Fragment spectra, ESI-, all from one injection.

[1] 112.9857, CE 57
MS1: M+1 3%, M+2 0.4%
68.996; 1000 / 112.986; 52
[M-H]- of C2HF3O2; best candidate, uncertain: Trifluoroacetic acid, O=C(O)C(F)(F)F. A better scan would help confirm this. Observed at 232 s.
Peak formulas, by exact mass: 68.996 CF3-; 112.986 C2F3O2- precursor
Chance of each structure for C2HF3O2 [M-H]-: Trifluoroacetic acid, O=C(O)C(F)(F)F (55%); 2,2-difluoro-2-hydroxyacetyl fluoride, O=C(F)C(O)(F)F (6%); difluoromethyl carbonofluoridate, O=C(F)OC(F)F (3%); something else (36%)

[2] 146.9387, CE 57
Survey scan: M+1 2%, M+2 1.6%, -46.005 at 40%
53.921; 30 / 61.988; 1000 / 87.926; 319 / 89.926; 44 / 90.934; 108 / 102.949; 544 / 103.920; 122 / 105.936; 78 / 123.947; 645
Reads as inorganic or metal-containing ion. Observed at 233 s.

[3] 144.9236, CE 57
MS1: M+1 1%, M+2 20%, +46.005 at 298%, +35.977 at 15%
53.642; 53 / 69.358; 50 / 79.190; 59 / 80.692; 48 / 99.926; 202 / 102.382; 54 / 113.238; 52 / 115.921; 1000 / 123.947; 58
Reads as inorganic or metal-containing ion. Observed at 234 s.

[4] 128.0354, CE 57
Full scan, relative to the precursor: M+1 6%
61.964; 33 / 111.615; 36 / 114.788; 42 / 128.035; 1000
The ion is C5H6NO3-. A better scan would help confirm this. Observed at 235 s.

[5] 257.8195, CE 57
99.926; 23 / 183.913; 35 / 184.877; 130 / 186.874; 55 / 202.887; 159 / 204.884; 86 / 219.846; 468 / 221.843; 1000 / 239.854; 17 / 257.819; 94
Reads as inorganic or metal-containing ion. Observed at 235 s.

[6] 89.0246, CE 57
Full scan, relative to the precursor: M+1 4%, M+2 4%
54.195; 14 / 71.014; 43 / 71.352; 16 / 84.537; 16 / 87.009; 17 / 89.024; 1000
The ion is C3H5O3-. A better scan would help confirm this. Observed at 236 s.

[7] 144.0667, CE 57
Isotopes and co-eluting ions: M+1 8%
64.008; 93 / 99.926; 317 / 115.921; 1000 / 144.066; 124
Reads as inorganic or metal-containing ion. Observed at 237 s.

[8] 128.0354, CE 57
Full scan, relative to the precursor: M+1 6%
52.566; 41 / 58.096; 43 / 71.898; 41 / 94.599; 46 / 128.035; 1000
Ion formula probably C5H6NO3-. A better scan would help confirm this. Observed at 240 s.

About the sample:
Organism listed for the study: Eggerthella lenta
MS platform: Thermo Q Exactive HF hybrid Orbitrap
Sample: time: 44; chromatography: HILIC; ACQUITY UPLC BEH Amide (150 x 2.1mm,1.7um); strain: 2243
Dataset: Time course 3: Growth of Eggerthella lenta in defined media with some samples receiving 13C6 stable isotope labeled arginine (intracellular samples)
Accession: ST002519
